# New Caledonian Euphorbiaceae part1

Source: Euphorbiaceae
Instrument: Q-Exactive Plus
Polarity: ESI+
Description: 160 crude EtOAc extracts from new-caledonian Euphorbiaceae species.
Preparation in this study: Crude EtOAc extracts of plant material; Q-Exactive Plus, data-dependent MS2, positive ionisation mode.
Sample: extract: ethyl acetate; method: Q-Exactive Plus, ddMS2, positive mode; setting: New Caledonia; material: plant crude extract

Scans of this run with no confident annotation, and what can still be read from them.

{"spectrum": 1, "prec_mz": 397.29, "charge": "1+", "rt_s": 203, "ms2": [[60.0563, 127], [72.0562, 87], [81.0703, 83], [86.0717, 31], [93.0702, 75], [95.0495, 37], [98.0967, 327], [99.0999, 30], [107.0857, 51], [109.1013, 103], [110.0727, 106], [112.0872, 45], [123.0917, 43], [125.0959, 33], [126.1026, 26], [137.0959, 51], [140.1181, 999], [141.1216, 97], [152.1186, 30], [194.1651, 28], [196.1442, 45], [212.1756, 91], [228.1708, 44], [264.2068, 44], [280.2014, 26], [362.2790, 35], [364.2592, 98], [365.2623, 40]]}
Tentative composition C21H38N3O4+. What was isolated is the M+1 isotope of that ion.

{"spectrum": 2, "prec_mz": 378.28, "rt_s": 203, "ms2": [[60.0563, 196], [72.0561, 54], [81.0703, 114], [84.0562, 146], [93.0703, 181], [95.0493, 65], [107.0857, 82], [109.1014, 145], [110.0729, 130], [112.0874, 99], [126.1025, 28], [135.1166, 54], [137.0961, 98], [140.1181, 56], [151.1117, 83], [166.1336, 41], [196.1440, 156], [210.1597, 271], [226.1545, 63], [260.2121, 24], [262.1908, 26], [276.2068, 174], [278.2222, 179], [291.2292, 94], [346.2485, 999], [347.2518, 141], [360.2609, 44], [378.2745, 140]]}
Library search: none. Formula: undetermined. Small ions: 151.1117 C10H15O+, 137.0961 C9H13O+, 109.1014 C8H13+, 93.0703 C7H9+, 81.0703 C6H9+.

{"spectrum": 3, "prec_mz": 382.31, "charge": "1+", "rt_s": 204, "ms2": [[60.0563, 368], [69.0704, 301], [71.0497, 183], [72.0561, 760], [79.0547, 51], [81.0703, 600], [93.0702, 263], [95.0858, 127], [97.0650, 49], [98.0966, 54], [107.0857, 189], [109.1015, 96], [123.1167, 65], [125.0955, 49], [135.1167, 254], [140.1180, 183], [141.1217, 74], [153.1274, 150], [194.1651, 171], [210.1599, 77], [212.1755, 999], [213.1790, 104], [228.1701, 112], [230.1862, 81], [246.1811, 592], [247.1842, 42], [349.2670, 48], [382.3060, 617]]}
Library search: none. Formula: undetermined. Small ions: 140.1180 C7H14N3+, 107.0857 C8H11+, 93.0702 C7H9+, 81.0703 C6H9+, 69.0704 C5H9+.

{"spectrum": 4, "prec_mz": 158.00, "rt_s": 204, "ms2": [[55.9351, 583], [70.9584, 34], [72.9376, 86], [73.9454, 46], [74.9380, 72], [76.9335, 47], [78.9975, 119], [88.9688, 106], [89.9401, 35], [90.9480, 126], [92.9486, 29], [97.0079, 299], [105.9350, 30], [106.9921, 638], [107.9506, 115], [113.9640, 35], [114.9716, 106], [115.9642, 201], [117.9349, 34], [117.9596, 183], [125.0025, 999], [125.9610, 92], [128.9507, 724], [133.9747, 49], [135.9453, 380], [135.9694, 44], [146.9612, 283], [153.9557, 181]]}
Reads as inorganic or metal-containing ion.

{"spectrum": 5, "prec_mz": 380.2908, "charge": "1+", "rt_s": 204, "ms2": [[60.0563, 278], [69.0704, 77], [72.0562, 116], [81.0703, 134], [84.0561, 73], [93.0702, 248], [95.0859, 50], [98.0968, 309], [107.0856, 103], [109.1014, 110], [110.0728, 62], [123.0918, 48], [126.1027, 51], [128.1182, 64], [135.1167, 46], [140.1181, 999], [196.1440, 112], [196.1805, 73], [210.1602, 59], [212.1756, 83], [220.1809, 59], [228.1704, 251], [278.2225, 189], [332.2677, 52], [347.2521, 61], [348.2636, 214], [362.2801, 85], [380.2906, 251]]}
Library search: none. Formula: undetermined. Small ions: 140.1181 C7H14N3+, 109.1014 C8H13+, 98.0968 C6H12N+, 93.0702 C7H9+, 81.0703 C6H9+.

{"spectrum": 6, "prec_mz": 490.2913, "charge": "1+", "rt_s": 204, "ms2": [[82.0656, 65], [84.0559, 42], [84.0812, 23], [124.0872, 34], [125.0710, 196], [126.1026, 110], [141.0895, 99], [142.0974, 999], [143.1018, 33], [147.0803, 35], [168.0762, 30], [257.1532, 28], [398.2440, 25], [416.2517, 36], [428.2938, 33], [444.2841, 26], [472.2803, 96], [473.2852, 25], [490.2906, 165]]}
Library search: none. Formula: undetermined. Small ions: 142.0974 C6H12N3O+, 126.1026 C6H12N3+, 125.0710 C6H9N2O+, 82.0656 C5H8N+.

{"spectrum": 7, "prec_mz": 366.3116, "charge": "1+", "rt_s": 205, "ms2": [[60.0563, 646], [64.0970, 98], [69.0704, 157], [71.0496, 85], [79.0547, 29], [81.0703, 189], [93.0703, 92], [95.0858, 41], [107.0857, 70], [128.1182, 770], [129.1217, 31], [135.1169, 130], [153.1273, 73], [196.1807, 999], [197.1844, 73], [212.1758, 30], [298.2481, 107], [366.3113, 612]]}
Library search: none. Formula: undetermined. Small ions: 128.1182 C6H14N3+, 93.0703 C7H9+, 81.0703 C6H9+, 71.0496 C4H7O+, 69.0704 C5H9+.

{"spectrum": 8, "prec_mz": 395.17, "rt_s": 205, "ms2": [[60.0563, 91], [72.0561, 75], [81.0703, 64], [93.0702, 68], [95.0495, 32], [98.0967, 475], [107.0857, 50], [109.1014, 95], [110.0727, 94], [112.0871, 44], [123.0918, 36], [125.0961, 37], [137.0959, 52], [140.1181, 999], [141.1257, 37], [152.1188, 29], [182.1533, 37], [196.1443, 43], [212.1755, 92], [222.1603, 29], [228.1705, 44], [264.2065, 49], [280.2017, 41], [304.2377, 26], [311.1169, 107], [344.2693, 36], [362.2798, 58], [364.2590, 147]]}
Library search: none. Formula: undetermined. Small ions: 140.1181 C7H14N3+, 109.1014 C8H13+, 98.0967 C6H12N+, 93.0702 C7H9+, 81.0703 C6H9+.

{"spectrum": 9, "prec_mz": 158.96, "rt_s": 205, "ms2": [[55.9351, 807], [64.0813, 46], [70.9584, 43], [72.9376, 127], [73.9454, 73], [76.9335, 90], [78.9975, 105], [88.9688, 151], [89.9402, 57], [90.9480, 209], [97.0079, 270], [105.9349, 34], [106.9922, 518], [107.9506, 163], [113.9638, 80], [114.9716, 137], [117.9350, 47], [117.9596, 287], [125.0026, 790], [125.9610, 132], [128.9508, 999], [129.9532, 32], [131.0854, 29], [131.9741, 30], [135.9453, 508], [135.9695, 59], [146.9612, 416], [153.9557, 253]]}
Reads as inorganic or metal-containing ion.

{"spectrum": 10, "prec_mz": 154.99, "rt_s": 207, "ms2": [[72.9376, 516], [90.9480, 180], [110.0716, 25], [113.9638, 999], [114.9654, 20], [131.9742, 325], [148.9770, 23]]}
Reads as inorganic or metal-containing ion.

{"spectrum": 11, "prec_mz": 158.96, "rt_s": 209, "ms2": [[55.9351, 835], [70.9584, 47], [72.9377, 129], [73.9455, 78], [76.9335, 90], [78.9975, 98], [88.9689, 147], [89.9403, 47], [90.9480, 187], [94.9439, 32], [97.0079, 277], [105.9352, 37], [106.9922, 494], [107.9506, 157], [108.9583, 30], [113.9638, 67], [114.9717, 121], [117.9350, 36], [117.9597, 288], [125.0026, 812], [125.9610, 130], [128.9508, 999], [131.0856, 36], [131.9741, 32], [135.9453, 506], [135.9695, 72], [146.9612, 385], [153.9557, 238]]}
Reads as inorganic or metal-containing ion.

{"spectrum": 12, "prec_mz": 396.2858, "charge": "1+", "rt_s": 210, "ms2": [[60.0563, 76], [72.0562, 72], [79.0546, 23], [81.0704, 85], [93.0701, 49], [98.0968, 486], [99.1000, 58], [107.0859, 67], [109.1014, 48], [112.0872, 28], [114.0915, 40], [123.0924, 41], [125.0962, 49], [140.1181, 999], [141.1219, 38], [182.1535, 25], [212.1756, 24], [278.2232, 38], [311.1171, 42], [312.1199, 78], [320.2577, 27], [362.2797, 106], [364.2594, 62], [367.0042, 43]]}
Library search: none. Formula: undetermined. Small ions: 140.1181 C7H14N3+, 107.0859 C8H11+, 98.0968 C6H12N+, 81.0704 C6H9+.

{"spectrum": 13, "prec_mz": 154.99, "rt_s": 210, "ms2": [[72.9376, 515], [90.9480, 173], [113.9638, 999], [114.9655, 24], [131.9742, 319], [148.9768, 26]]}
Reads as inorganic or metal-containing ion.

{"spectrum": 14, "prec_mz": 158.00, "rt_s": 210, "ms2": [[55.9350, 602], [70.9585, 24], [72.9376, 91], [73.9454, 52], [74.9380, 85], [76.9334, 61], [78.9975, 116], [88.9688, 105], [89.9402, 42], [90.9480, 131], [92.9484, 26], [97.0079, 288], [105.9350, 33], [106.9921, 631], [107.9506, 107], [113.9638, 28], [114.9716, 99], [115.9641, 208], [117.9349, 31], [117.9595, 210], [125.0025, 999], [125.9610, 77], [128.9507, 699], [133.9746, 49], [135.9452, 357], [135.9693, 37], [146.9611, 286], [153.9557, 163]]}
Reads as inorganic or metal-containing ion.

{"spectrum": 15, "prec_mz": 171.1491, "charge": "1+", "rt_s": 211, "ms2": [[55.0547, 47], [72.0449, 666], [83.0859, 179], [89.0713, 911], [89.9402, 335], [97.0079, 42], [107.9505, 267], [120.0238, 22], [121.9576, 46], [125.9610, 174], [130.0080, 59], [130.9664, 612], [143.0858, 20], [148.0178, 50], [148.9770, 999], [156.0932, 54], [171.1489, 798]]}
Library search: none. Formula: undetermined. Small ions: 89.0713 C3H9N2O+, 83.0859 C6H11+, 72.0449 C3H6NO+.

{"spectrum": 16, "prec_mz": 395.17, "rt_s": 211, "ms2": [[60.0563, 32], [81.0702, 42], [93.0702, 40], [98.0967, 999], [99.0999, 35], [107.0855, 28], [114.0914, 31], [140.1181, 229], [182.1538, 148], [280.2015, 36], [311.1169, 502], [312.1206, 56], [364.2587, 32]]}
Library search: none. Formula: undetermined. Small ions: 140.1181 C7H14N3+, 98.0967 C6H12N+.

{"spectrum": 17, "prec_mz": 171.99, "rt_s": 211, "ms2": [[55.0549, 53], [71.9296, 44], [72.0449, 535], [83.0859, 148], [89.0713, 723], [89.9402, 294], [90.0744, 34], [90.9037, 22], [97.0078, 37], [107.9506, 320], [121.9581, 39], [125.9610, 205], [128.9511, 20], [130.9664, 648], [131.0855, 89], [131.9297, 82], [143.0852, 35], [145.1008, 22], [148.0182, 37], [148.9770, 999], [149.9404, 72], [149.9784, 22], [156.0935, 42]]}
Reads as inorganic or metal-containing ion.

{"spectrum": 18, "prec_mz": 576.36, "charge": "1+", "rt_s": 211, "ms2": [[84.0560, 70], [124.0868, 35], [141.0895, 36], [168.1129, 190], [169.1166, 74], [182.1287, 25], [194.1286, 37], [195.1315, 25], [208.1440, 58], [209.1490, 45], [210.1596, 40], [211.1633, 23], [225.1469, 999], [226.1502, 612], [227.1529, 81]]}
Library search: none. Formula: undetermined. Small ions: 168.1129 C8H14N3O+, 84.0560 C3H6N3+.

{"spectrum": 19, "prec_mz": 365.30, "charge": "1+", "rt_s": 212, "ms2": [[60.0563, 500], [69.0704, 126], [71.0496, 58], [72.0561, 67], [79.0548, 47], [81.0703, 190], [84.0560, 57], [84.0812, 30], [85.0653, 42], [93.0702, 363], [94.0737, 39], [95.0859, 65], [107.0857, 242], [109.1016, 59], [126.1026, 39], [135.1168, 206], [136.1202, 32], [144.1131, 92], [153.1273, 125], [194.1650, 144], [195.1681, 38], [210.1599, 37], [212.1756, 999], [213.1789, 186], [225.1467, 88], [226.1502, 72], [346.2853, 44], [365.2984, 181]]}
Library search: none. Formula: undetermined. Small ions: 144.1131 C6H14N3O+, 107.0857 C8H11+, 93.0702 C7H9+, 81.0703 C6H9+, 69.0704 C5H9+.
